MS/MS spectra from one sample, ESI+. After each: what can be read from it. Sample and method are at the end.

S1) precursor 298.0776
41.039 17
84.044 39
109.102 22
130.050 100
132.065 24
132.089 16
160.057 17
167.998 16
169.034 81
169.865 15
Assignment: Precursor loses C5H7NO3 to 169.034. Low-mass fragments fit 132.065 C5H10NO3+, 130.050 C5H8NO3+, 84.044 C4H6NO+, 41.039 C3H5+. RT 1.4 min.

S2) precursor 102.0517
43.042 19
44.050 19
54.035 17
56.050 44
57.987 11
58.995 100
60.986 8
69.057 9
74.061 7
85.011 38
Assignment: Not annotated. RT 1.3 min.

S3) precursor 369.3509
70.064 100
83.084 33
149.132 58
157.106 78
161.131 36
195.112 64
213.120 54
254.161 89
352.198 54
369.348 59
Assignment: Low-mass fragments fit 149.132 C11H17+, 70.064 C4H8N+. RT 1.7 min.

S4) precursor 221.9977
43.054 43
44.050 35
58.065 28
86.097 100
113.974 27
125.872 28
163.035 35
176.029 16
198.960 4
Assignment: No confident match or formula. RT 2.1 min.

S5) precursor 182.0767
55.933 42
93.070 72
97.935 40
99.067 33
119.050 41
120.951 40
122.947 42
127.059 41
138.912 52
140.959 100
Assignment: No confident match or formula. RT 2.1 min.

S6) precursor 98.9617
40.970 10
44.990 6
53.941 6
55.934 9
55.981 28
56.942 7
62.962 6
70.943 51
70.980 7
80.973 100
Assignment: Reads as inorganic or metal-containing ion. RT 1.6 min.

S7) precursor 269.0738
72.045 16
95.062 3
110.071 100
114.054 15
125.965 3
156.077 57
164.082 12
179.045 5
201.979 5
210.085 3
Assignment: Low-mass fragments fit 114.054 C5H8NO2+, 72.045 C3H6NO+. RT 1.2 min.

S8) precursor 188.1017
43.019 100 C2H3O+
56.014 39 C2H2NO+
57.033 46 C3H5O+
57.070 97 C4H9+
70.064 53 C4H8N+
72.937 33
84.081 95 C5H10N+
85.065 76 C5H9O+
101.061 38
125.070 33 C6H9N2O+ (CH5NO2 lost)
Assignment: Tentative composition C7H14N3O3+. This spectrum alone may not be enough to confirm it. RT 1.3 min.
Chance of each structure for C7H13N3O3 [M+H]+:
23% 6-(diaminomethylideneamino)-2-oxohexanoic acid, NC(N)=NCCCCC(=O)C(=O)O
6% 5-guanidino-3-methyl-2-oxopentanoic acid, CC(CCNC(=N)N)C(=O)C(=O)O
71% something else

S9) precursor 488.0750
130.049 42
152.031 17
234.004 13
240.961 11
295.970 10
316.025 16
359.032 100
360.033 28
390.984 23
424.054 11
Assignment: Precursor loses C5H7NO3 to 359.032. Low-mass fragments fit 130.049 C5H8NO3+. RT 1.4 min.

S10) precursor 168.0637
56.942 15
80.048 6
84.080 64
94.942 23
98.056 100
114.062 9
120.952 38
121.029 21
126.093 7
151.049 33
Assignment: Low-mass fragments fit 84.080 C5H10N+. RT 1.7 min.

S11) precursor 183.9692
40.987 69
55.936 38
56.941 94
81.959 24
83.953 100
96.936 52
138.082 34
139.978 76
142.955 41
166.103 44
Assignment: Precursor loses CO2 to 139.978. RT 1.6 min.

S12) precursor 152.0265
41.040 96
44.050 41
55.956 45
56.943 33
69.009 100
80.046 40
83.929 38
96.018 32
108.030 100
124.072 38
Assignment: No annotation. RT 1.5 min.

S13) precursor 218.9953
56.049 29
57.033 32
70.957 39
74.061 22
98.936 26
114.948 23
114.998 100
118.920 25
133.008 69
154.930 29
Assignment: Low-mass fragments fit 57.033 C3H5O+. RT 2.0 min.

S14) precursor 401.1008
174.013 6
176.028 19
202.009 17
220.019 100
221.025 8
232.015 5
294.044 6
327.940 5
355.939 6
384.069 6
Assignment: Tentative formulas, best first: C16H21N2O8S+, score 0.36. RT 1.8 min.

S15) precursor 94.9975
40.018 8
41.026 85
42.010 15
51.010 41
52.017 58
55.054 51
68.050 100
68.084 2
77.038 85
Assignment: Low-mass fragments fit 40.018 C2H2N+. RT 1.2 min.

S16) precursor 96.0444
40.018 22 C2H2N+ (C3H4O lost)
41.038 14 C3H5+ (C2HNO lost)
42.034 45 C2H4N+ (C3H2O lost)
67.052 5
68.032 29
68.049 100 C4H6N+ (CO lost)
78.033 58 C5H4N+ (H2O lost)
78.062 3
80.048 7
96.044 96 C5H6NO+ (precursor)
Assignment: [M+H]+ of C5H5NO; best candidate, uncertain: 3-hydroxypyridine, Oc1cccnc1. RT 1.2 min.
Chance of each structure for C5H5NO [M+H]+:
62% 3-hydroxypyridine, Oc1cccnc1
3% 4-Pyridinol, O=c1cc[nH]cc1
35% something else

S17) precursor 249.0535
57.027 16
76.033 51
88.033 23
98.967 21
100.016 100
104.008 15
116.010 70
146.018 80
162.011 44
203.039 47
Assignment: Tentative composition C8H13N2O5S+. This scan alone may not settle the call. RT 1.8 min.

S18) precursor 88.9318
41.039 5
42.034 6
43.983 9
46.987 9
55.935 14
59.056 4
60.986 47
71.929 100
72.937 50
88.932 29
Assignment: Reads as inorganic or metal-containing ion. RT 1.9 min.

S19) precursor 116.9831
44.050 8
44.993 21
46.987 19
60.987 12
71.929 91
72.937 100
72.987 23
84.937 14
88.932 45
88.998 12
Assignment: No annotation. RT 1.3 min.

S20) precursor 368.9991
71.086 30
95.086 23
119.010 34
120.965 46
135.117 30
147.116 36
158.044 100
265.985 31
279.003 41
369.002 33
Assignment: Low-mass fragments fit 147.116 C11H15+, 135.117 C10H15+, 95.086 C7H11+, 71.086 C5H11+. RT 1.2 min.

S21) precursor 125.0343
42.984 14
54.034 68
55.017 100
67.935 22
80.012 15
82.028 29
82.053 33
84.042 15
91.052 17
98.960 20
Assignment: Likely formula C5H4N2O2 ([M+H]+, ion C5H5N2O2+). RT 1.2 min.

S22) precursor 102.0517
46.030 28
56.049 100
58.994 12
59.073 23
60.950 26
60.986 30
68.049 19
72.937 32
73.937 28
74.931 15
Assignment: No annotation. RT 2.2 min.

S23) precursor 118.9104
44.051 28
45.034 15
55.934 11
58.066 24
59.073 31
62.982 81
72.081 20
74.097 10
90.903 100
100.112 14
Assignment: Unassigned. RT 1.7 min.

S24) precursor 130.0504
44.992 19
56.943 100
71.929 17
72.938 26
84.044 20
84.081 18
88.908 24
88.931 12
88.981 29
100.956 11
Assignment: Tentative composition C5H8NO3+. This spectrum alone may not be enough to confirm it. Much of the strong signal is not assigned to this ion. RT 2.2 min.

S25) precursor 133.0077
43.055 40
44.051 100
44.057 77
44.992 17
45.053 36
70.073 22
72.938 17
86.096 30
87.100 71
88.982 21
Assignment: No annotation. RT 2.0 min.

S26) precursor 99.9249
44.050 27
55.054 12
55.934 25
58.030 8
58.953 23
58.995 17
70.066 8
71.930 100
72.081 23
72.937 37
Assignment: Precursor loses CO to 71.930, CO2 to 55.934. RT 1.7 min.

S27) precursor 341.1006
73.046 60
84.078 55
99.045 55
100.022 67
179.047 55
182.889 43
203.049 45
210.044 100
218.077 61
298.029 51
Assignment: Precursor loses C6H10O5 to 179.047. Low-mass fragments fit 99.045 C5H7O2+. RT 1.1 min.

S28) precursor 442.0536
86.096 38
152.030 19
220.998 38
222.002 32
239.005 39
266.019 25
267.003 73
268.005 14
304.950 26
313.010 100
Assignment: Precursor loses C5H7NO3 to 313.010, C6H8O6 to 266.019. Low-mass fragments fit 86.096 C5H12N+. RT 1.5 min.

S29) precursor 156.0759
42.034 15 C2H4N+
55.934 25
56.050 30 C3H6N+
83.061 14 C4H7N2+ (C2H3NO2 lost)
84.082 47 C5H10N+ (CN2O2 lost)
93.045 23 C5H5N2+ (CH5NO2 lost)
95.060 18 C5H7N2+ (CH3NO2 lost)
98.977 25
110.070 100 C5H8N3+ (CH2O2 lost)
112.008 17
Assignment: Likely formula C6H9N3O2 ([M+H]+, ion C6H10N3O2+). Class: Carboxylic acids and derivatives. RT 1.1 min.
Chance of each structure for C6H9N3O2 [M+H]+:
24% histidine, NC(Cc1c[nH]cn1)C(=O)O
76% something else

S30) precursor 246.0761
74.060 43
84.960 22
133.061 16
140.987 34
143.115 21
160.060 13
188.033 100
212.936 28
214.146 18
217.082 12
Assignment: Likely formula C13H11NO4 ([M+H]+, ion C13H12NO4+). RT 1.6 min.

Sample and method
Organism or sample type: Homo sapiens
Acquired on: 6545 Q-TOF LC/MS
Dose: 5 uL injection
Method: reversed-phase LC
Project: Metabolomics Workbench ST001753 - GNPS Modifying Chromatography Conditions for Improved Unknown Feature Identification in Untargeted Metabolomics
Keywords: GNPS
Repository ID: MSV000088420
